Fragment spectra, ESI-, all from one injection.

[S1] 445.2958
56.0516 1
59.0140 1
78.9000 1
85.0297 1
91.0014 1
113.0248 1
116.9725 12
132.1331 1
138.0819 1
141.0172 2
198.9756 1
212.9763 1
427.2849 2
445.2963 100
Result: Best ion formula, uncertain: C27H41O5-.

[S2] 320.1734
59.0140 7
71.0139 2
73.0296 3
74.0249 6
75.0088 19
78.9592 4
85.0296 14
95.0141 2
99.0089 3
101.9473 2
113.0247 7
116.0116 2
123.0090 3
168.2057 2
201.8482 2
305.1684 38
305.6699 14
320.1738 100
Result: Unknown.

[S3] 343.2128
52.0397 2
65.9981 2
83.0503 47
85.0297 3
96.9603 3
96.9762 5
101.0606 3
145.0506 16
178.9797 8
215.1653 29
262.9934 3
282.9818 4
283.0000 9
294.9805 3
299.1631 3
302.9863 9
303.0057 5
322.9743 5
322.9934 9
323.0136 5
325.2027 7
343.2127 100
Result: C18H31O6-; most likely C18H32O6 as [M-H]-. No structure assigned. Estimated probability 0.84.
Annotated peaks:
83.0503: C5H7O-
85.0297: C4H5O2-
101.0606: C5H9O2-
145.0506: C6H9O4-
215.1653: C12H23O3-
325.2027: C18H29O5- (H2O lost)
343.2127: C18H31O6- (precursor)

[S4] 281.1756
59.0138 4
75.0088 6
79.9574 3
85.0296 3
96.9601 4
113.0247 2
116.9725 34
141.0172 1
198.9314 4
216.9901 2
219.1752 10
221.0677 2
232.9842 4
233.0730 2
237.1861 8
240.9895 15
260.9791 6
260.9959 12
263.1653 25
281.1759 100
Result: C16H25O4-; most likely C16H26O4 as [M-H]-. No structure assigned.

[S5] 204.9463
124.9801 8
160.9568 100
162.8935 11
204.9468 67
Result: Tentatively 3,5-Dichlorosalicylic acid, O=C(O)c1cc(Cl)cc(Cl)c1O (C7H4Cl2O3, [M-H]-). Class: Benzene and substituted derivatives. Estimated probability 0.52.
Chance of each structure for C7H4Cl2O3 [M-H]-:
3,5-Dichlorosalicylic acid, O=C(O)c1cc(Cl)cc(Cl)c1O (52%)
3,5-Dichloro-4-hydroxybenzoic acid, O=C(O)c1cc(Cl)c(O)c(Cl)c1 (12%)
3,6-dichloro-2-hydroxybenzoic acid, O=C(O)c1c(Cl)ccc(Cl)c1O (5%)
not listed (31%)
Annotated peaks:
160.9568: C6H3Cl2O- (CO2 lost)
204.9468: C7H3Cl2O3- (precursor)

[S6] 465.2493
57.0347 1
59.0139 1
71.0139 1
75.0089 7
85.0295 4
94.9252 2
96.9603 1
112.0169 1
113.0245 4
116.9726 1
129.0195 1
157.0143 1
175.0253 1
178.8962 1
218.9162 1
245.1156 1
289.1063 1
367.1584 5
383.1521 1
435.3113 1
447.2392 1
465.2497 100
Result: [M-H]- of C25H38O8; a weak lead is Androsterone glucuronide, CC12CCC3C(CCC4CC(OC5OC(C(=O)O)C(O)C(O)C5O)CCC43C)C1CCC2=O or something close to it. Class: Steroids and steroid derivatives. Estimated probability 0.67.
Chance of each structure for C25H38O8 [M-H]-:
Androsterone glucuronide, CC12CCC3C(CCC4CC(OC5OC(C(=O)O)C(O)C(O)C5O)CCC43C)C1CCC2=O (67%)
5alpha-dihydrotestosterone 17-O-(beta-glucuronate), CC12CCC(=O)CC1CCC1C2CCC2(C)C(OC3OC(C(=O)O)C(O)C(O)C3O)CCC12 (16%)
not listed (17%)
Annotated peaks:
57.0347: C3H5O-
59.0139: C2H3O2-
71.0139: C3H3O2-
75.0089: C2H3O3-
85.0295: C4H5O2-
113.0245: C5H5O3-
129.0195: C5H5O4-
157.0143: C6H5O5-
175.0253: C6H7O6-
447.2392: C25H35O7- (H2O lost)
465.2497: C25H37O8- (precursor)

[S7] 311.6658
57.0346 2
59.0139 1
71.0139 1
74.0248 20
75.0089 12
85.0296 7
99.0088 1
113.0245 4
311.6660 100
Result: Unassigned.

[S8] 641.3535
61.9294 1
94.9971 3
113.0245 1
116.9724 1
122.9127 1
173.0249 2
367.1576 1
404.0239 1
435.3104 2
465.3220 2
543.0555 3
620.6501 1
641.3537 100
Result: C33H53O12-; most likely C33H54O12 as [M-H]-. No structure assigned.
